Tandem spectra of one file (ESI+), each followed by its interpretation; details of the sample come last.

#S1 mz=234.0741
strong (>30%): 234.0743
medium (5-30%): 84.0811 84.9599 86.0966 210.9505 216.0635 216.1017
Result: Tentative composition C10H13NNaO4+. Another ion of the same compound would help confirm this. Estimated probability 0.71. Eluted at 116 s.
Peak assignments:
  234.0743: C10H13NNaO4+ precursor
  216.0635: C10H11NNaO3+ (loss of H2O)
  84.0811: C5H10N+

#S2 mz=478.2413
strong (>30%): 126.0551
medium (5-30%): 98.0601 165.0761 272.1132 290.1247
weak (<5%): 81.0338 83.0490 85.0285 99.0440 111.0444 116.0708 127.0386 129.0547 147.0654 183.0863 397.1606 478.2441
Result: Candidate ion formulas, none certain: C23H37NNaO8+ (score 0.31, explains 95%). Low-mass fragments fit 165.0761 C6H13O5+, 126.0551 C6H8NO2+, 98.0601 C5H8NO+. Eluted at 116 s.

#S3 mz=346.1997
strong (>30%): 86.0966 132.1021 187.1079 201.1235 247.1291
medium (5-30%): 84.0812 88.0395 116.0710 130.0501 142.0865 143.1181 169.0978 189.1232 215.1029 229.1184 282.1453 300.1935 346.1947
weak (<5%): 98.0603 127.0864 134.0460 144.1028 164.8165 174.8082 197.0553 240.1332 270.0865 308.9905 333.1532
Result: Tentative composition C15H28N3O6+. Estimated probability 0.79. Eluted at 116 s.
Possible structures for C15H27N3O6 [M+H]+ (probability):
  Leu-Asp-Val, CC(C)CC(N)C(=O)NC(CC(=O)O)C(=O)NC(C(=O)O)C(C)C, p=0.04
  Ile-Asp-Val, CCC(C)C(N)C(=O)NC(CC(=O)O)C(=O)NC(C(=O)O)C(C)C, p=0.04
  Val-Asp-Ile, CCC(C)C(NC(=O)C(CC(=O)O)NC(=O)C(N)C(C)C)C(=O)O, p=0.04
  Val-Asp-Leu, CC(C)CC(NC(=O)C(CC(=O)O)NC(=O)C(N)C(C)C)C(=O)O, p=0.03
  not listed, p=0.85
Peak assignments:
  346.1947: C15H28N3O6+ precursor
  282.1453: C13H20N3O4+ (loss of C2H8O2)
  247.1291: C10H19N2O5+ (loss of C5H9NO)
  229.1184: C10H17N2O4+
  215.1029: C9H15N2O4+
  201.1235: C9H17N2O3+
  189.1232: C8H17N2O3+
  187.1079: C8H15N2O3+
  169.0978: C8H13N2O2+
  144.1028: C7H14NO2+
  143.1181: C7H15N2O+
  142.0865: C7H12NO2+
  132.1021: C6H14NO2+
  130.0501: C5H8NO3+
  116.0710: C5H10NO2+
  98.0603: C5H8NO+
  88.0395: C3H6NO2+
  86.0966: C5H12N+
  84.0812: C5H10N+

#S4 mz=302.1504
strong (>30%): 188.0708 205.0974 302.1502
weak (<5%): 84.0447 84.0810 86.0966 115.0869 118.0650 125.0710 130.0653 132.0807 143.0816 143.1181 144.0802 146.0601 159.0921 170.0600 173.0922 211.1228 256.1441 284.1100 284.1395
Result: [M+H]+ of C16H19N3O3; a weak lead is prolyltryptophan, O=C(O)C(Cc1c[nH]c2ccccc12)NC(=O)C1CCCN1 or something close to it. Estimated probability 0.70. Eluted at 116 s.
Possible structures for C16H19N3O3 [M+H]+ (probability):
  prolyltryptophan, O=C(O)C(Cc1c[nH]c2ccccc12)NC(=O)C1CCCN1, p=0.70
  not listed, p=0.30
Peak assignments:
  302.1502: C16H20N3O3+ precursor
  256.1441: C15H18N3O+ (loss of CH2O2)
  205.0974: C11H13N2O2+ (loss of C5H7NO)
  188.0708: C11H10NO2+
  159.0921: C10H11N2+
  146.0601: C9H8NO+
  130.0653: C9H8N+
  125.0710: C6H9N2O+
  86.0966: C5H12N+

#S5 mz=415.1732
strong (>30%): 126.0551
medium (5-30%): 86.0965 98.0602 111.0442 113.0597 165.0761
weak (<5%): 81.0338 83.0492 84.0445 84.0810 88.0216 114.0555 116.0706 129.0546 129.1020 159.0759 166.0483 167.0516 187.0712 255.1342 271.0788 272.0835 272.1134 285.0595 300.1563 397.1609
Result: Tentative composition C18H27N2O9+. Another ion of the same compound would help confirm this. Estimated probability 0.53. Eluted at 116 s.
Peak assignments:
  272.1134: C12H18NO6+
  165.0761: C6H13O5+
  129.0546: C6H9O3+
  126.0551: C6H8NO2+
  116.0706: C5H10NO2+
  113.0597: C6H9O2+
  111.0442: C6H7O2+
  98.0602: C5H8NO+
  86.0965: C5H12N+

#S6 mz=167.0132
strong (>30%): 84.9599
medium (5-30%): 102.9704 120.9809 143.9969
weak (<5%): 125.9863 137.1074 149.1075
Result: Likely inorganic or metal-containing ion. Estimated probability 0.80. Eluted at 117 s.

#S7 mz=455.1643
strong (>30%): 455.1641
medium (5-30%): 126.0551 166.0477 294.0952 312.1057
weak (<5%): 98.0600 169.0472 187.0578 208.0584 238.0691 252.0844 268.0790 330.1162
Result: Tentative composition C18H28N2NaO10+. Estimated probability 0.66. Eluted at 117 s.
Possible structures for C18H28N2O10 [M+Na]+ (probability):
  O=C(CN1CCCC1=O)OCC(O)C(O)C(O)C(O)COC(=O)CN1CCCC1=O (in silico), p=0.13
  not listed, p=0.87
Peak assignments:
  455.1641: C18H28N2NaO10+ precursor
  330.1162: C12H21NNaO8+
  312.1057: C12H19NNaO7+
  294.0952: C12H17NNaO6+
  268.0790: C10H15NNaO6+
  238.0691: C9H13NNaO5+
  208.0584: C8H11NNaO4+
  169.0472: C6H10NaO4+
  166.0477: C6H9NNaO3+
  126.0551: C6H8NO2+
  98.0600: C5H8NO+

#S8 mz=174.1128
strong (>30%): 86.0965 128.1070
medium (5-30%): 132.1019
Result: [M+H]+ of C8H15NO3; a weak lead is N-acetyl-l-leucine, CC(=O)NC(CC(C)C)C(=O)O or something close to it. Estimated probability 0.63. Eluted at 117 s.
Possible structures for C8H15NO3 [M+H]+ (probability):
  N-acetyl-l-leucine, CC(=O)NC(CC(C)C)C(=O)O, p=0.63
  N-Acetyl-allo-isoleucine, CCC(C)C(NC(C)=O)C(=O)O, p=0.06
  N-acetyl-d-norleucine, CCCCC(NC(C)=O)C(=O)O, p=0.06
  not listed, p=0.25
Peak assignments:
  132.1019: C6H14NO2+ (loss of C2H2O)
  128.1070: C7H14NO+ (loss of CH2O2)
  86.0965: C5H12N+ (loss of C3H4O3)

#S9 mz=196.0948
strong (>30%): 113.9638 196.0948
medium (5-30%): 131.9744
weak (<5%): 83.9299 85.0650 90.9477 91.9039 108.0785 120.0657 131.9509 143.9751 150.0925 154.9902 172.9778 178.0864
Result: The ion is C8H15NNaO3+. Another ion of the same compound would help confirm this. Eluted at 118 s.

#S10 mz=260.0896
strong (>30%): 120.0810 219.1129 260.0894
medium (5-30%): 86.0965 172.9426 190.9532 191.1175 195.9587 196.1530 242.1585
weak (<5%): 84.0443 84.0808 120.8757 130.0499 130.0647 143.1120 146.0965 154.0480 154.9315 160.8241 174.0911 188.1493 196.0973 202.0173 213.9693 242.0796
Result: The ion is C12H15NNaO4+. Another ion of the same compound would help confirm this. Eluted at 119 s.

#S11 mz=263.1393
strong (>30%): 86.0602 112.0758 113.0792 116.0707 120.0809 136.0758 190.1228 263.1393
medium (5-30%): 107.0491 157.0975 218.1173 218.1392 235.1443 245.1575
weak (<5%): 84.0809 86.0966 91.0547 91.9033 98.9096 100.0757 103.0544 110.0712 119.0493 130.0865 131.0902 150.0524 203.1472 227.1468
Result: Likely formula C14H18N2O3 ([M+H]+, ion C14H19N2O3+). Likely class: Carboxylic acids and derivatives. Estimated probability 0.85. Eluted at 120 s.
Peak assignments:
  263.1393: C14H19N2O3+ precursor
  235.1443: C13H19N2O2+ (loss of CO)
  218.1173: C13H16NO2+ (loss of CH3NO)
  190.1228: C12H16NO+ (loss of C2H3NO2)
  157.0975: C7H13N2O2+
  136.0758: C8H10NO+
  120.0809: C8H10N+
  116.0707: C5H10NO2+
  112.0758: C6H10NO+
  107.0491: C7H7O+
  86.0966: C5H12N+
  86.0602: C4H8NO+
  84.0809: C5H10N+

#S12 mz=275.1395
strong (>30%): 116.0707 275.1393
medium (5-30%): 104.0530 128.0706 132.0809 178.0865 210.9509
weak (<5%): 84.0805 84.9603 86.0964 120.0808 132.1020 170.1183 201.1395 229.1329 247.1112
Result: [M+H]+ of C15H18N2O3; best candidate, uncertain: O=C(O)C1CCCN1C(=O)C1CNc2ccccc2C1. Likely class: Carboxylic acids and derivatives. Estimated probability 0.66. Eluted at 122 s.
Possible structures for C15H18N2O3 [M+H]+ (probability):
  O=C(O)C1CCCN1C(=O)C1CNc2ccccc2C1, p=0.66
  O=C(O)C1CCCN1C(=O)C1Cc2ccccc2CN1, p=0.06
  not listed, p=0.28
Peak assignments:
  275.1393: C15H19N2O3+ precursor
  178.0865: C10H12NO2+ (loss of C5H7NO)
  132.0809: C9H10N+
  128.0706: C6H10NO2+
  116.0707: C5H10NO2+
  86.0964: C5H12N+

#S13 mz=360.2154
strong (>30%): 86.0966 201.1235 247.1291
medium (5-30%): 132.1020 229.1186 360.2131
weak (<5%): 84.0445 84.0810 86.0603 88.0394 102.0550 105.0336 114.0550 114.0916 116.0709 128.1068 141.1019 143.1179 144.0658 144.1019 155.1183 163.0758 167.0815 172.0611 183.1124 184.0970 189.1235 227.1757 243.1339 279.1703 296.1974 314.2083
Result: [M+H]+ of C16H29N3O6; a weak lead is Leu-Asp-Ile, CCC(C)C(NC(=O)C(CC(=O)O)NC(=O)C(N)CC(C)C)C(=O)O or something close to it. Estimated probability 0.51. Eluted at 122 s.
Possible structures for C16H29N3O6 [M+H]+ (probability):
  Ile-Asp-Ile, CCC(C)C(N)C(=O)NC(CC(=O)O)C(=O)NC(C(=O)O)C(C)CC, p=0.13
  Leu-Asp-Ile, CCC(C)C(NC(=O)C(CC(=O)O)NC(=O)C(N)CC(C)C)C(=O)O, p=0.08
  Ile-Asp-Leu, CCC(C)C(N)C(=O)NC(CC(=O)O)C(=O)NC(CC(C)C)C(=O)O, p=0.06
  Leu-Asp-Leu, CC(C)CC(N)C(=O)NC(CC(=O)O)C(=O)NC(CC(C)C)C(=O)O, p=0.06
  not listed, p=0.67
Peak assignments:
  360.2131: C16H30N3O6+ precursor
  247.1291: C10H19N2O5+
  229.1186: C10H17N2O4+
  201.1235: C9H17N2O3+
  189.1235: C8H17N2O3+
  132.1020: C6H14NO2+
  116.0709: C5H10NO2+
  114.0916: C6H12NO+
  86.0966: C5H12N+

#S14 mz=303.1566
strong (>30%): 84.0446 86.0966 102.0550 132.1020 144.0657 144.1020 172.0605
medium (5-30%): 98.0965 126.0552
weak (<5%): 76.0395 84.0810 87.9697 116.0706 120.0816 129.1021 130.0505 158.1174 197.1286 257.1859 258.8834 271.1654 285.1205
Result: Likely formula C13H22N2O6 ([M+H]+, ion C13H23N2O6+). Estimated probability 0.73. Eluted at 123 s.
Peak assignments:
  172.0605: C7H10NO4+
  144.1020: C7H14NO2+
  144.0657: C6H10NO3+
  132.1020: C6H14NO2+
  126.0552: C6H8NO2+
  102.0550: C4H8NO2+
  98.0965: C6H12N+
  86.0966: C5H12N+
  84.0810: C5H10N+
  84.0446: C4H6NO+

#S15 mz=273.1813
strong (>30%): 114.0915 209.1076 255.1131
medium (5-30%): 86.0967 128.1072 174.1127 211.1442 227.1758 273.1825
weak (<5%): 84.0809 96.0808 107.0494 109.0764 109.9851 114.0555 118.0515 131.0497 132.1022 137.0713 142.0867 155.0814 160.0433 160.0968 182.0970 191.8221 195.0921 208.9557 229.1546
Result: Likely formula C13H24N2O4 ([M+H]+, ion C13H25N2O4+). Estimated probability 0.98. Eluted at 126 s.
Peak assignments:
  273.1825: C13H25N2O4+ precursor
  227.1758: C12H23N2O2+ (loss of CH2O2)
  211.1442: C11H19N2O2+ (loss of C2H6O2)
  174.1127: C8H16NO3+ (loss of C5H9NO)
  128.1072: C7H14NO+
  114.0915: C6H12NO+
  86.0967: C5H12N+

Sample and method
Species: Bacillus subtilis
Instrument: Q Exactive
Data set: Bacillus-Fungus interaction IV
Keywords: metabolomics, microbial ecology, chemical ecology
